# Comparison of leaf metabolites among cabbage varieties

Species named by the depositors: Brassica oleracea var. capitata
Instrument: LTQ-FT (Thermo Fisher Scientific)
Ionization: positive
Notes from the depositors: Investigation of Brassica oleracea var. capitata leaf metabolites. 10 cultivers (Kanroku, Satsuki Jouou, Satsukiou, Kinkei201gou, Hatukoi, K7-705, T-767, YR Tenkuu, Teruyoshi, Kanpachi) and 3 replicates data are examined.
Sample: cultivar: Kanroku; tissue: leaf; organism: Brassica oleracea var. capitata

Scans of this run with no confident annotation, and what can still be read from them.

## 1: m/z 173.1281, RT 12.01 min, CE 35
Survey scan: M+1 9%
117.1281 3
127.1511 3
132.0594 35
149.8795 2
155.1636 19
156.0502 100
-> Ion formula probably C8H17N2O2+. This scan alone may not settle the call. Much of the strong signal is not assigned to this ion.

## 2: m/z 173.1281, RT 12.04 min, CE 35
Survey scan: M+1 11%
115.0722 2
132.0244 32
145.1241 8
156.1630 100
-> Ion formula C8H17N2O2+; adduct and structure open. This scan alone may not settle the call. Much of the strong signal is not assigned to this ion.

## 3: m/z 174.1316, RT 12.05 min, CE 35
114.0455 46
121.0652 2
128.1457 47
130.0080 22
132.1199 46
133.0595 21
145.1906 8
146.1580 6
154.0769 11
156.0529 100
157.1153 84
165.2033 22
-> Ion formula probably C8H17N2O2+. What was isolated is the M+1 isotope of that ion. The spectrum may be mixed.

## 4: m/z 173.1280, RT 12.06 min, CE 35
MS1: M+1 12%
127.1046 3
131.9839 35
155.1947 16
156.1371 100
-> Ion formula C8H17N2O2+; adduct and structure open. This scan alone may not settle the call. Much of the strong signal is not assigned to this ion.

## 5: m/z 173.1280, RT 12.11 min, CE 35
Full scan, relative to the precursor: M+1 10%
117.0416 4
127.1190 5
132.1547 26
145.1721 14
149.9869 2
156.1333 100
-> Ion formula C8H17N2O2+; adduct and structure open. This scan alone may not settle the call. Much of the strong signal is not assigned to this ion.

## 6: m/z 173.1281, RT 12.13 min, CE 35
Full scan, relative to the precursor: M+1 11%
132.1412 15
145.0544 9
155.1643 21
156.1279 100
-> Ion formula C8H17N2O2+; adduct and structure open. This scan alone may not settle the call. Much of the strong signal is not assigned to this ion.

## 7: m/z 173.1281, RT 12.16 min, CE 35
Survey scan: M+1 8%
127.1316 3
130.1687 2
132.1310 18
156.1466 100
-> Ion formula probably C8H17N2O2+. This scan alone may not settle the call. Much of the strong signal is not assigned to this ion.

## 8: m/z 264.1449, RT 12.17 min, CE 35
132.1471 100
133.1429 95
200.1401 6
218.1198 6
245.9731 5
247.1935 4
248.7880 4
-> Ion formula probably C11H22NO6+. This scan alone may not settle the call. Much of the strong signal is not assigned to this ion.

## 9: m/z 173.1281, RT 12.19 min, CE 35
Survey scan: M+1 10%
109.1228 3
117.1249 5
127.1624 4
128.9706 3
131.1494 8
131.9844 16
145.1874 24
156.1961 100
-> Ion formula C8H17N2O2+; adduct and structure open. This scan alone may not settle the call. Much of the strong signal is not assigned to this ion.

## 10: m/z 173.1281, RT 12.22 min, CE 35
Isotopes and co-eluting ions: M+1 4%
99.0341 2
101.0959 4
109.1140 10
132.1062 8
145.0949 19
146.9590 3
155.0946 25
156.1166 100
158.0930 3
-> Ion formula C8H17N2O2+; adduct and structure open. This scan alone may not settle the call. Much of the strong signal is not assigned to this ion.

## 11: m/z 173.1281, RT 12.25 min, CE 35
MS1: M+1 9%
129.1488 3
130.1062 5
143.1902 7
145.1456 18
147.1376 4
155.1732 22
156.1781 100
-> Ion formula probably C8H17N2O2+. This scan alone may not settle the call. Much of the strong signal is not assigned to this ion.

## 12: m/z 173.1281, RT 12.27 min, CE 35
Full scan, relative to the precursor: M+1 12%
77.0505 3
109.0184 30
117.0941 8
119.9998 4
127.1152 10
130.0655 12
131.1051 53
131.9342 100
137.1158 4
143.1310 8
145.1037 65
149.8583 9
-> Ion formula probably C8H17N2O2+. This scan alone may not settle the call. Much of the strong signal is not assigned to this ion.

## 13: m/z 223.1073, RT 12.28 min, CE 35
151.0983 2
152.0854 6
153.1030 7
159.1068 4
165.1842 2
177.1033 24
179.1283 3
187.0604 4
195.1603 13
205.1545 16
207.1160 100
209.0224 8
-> Ion formula probably C11H15N2O3+. Another ion of the same compound would help confirm this. Much of the strong signal is not assigned to this ion.

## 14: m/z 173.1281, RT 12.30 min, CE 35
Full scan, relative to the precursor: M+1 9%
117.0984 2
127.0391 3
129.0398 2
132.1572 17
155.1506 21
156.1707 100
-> Ion formula probably C8H17N2O2+. This scan alone may not settle the call. Much of the strong signal is not assigned to this ion.

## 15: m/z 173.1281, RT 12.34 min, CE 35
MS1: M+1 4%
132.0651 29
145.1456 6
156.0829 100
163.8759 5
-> Ion formula C8H17N2O2+; adduct and structure open. This scan alone may not settle the call. Much of the strong signal is not assigned to this ion.

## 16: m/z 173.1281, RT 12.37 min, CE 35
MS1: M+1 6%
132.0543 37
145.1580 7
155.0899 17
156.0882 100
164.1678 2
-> Ion formula C8H17N2O2+; adduct and structure open. This scan alone may not settle the call.

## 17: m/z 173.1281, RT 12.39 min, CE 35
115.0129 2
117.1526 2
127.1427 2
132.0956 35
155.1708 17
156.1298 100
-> Ion formula probably C8H17N2O2+. This scan alone may not settle the call. Much of the strong signal is not assigned to this ion.

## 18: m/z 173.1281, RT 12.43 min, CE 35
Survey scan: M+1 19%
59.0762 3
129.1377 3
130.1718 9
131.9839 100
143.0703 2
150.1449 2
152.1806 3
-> Ion formula probably C8H17N2O2+. This scan alone may not settle the call. Much of the strong signal is not assigned to this ion.

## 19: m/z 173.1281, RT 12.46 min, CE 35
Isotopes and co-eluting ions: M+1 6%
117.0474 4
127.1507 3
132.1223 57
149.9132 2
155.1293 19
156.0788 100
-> Ion formula probably C8H17N2O2+. This scan alone may not settle the call. Much of the strong signal is not assigned to this ion.

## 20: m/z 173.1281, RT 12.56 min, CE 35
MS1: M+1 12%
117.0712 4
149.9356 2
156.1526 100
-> Ion formula probably C8H17N2O2+. Another ion of the same compound would help confirm this. Much of the strong signal is not assigned to this ion.

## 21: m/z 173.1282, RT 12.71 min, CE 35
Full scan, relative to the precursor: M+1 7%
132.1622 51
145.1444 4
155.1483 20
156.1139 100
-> Ion formula probably C8H17N2O2+. Another ion of the same compound would help confirm this. Much of the strong signal is not assigned to this ion.

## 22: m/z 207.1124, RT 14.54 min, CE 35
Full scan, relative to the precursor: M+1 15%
133.0806 46
145.0994 29
151.1216 100 C9H15N2+ (loss of C2O2)
161.0824 4
163.1109 3
166.0307 3
175.1362 3
178.9560 3
188.9871 10
190.1337 4
-> Ion formula probably C11H15N2O2+. Another ion of the same compound would help confirm this.
